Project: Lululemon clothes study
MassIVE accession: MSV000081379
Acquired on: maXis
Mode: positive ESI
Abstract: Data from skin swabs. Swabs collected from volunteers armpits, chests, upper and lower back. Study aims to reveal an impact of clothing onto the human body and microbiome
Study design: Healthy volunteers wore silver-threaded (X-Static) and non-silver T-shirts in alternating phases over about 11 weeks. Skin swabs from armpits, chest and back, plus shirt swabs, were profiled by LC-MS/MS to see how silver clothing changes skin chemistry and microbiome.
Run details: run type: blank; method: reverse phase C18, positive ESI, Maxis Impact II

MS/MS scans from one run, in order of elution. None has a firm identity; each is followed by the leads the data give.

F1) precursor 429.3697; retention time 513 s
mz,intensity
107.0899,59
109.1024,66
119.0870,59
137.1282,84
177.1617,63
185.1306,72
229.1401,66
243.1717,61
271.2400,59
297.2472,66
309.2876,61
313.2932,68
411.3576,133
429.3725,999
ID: Ion formula probably C29H49O2+. A better scan would help confirm this.

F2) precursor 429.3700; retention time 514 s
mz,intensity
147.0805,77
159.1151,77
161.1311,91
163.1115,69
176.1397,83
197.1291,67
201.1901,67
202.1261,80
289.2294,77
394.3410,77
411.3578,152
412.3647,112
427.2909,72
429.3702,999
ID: Ion formula probably C29H49O2+. A better scan would help confirm this.

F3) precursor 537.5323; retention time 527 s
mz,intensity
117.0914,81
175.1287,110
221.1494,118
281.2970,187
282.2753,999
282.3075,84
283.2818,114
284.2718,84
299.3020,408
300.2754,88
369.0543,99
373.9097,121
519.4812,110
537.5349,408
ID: Ion formula probably C34H69N2O2+. Some main peaks are unassigned, so the spectrum may be mixed.

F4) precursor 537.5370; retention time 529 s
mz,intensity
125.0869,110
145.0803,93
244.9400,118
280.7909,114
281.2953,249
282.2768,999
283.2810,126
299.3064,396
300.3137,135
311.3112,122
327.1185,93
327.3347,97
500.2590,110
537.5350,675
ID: [M+H]+ of C34H68N2O2; a weak lead is N-[2-(hexadecanoylamino)ethyl]hexadecanamide, CCCCCCCCCCCCCCCC(=O)NCCNC(=O)CCCCCCCCCCCCCCC or something close to it. Likely class: Fatty Acyls. A better scan would help confirm this.
Candidates for C34H68N2O2 [M+H]+, with the chance of each: 59% N-[2-(hexadecanoylamino)ethyl]hexadecanamide, CCCCCCCCCCCCCCCC(=O)NCCNC(=O)CCCCCCCCCCCCCCC; 41% not listed
Annotated peaks: 281.2953 = C18H37N2+; 282.2768 = C18H36NO+; 299.3064 = C18H39N2O+; 327.3347 = C20H43N2O+; 537.5350 = C34H69N2O2+ (precursor)

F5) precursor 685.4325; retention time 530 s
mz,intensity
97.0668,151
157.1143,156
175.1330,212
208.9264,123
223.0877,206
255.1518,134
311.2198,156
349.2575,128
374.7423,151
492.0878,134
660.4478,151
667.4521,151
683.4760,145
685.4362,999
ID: The ion is C42H63NaO4P+. Another ion of the same compound would help confirm this.

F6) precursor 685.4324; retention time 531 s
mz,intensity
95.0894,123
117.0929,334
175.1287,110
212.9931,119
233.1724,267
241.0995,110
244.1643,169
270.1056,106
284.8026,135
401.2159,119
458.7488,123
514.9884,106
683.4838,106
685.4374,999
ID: Ion formula probably C42H63NaO4P+. Another ion of the same compound would help confirm this.

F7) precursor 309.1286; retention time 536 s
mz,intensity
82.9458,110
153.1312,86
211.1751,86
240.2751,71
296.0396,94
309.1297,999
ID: Ion formula probably C14H22NaO6+. Another ion of the same compound would help confirm this.

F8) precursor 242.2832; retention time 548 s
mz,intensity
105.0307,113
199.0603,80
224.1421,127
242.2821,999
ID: Ion formula probably C16H36N+.

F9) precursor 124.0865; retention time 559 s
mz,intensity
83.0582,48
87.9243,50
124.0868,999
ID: The ion is C6H10N3+. A better scan would help confirm this.

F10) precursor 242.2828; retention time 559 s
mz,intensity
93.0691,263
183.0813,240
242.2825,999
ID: Ion formula probably C16H36N+. A better scan would help confirm this.

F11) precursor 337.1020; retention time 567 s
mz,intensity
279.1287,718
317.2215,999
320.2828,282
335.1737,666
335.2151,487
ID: Ion formula probably C18H18NaO5+. Another ion of the same compound would help confirm this.

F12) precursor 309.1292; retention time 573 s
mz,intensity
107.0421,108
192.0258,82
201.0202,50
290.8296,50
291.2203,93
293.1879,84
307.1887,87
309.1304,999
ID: The ion is C14H22NaO6+. Another ion of the same compound would help confirm this.

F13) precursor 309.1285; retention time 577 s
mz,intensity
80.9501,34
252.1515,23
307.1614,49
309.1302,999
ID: The ion is C14H22NaO6+. Another ion of the same compound would help confirm this.

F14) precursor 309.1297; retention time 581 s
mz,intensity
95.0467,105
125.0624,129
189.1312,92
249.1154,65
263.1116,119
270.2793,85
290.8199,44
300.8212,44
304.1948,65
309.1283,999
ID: The ion is C14H22NaO6+. Another ion of the same compound would help confirm this.

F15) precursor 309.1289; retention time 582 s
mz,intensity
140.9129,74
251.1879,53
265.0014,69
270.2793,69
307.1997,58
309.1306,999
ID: Ion formula probably C14H22NaO6+. Another ion of the same compound would help confirm this.

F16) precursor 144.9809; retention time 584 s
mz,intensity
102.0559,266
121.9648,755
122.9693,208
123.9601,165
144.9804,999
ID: Ion formula probably C2H7ClO3P+. Some main peaks are unassigned, so the spectrum may be mixed.

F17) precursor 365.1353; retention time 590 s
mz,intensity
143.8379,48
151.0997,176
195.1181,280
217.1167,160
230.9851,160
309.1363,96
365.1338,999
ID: Ranked ion formulas (unconfirmed): C17H21N2O7+, score 0.09.
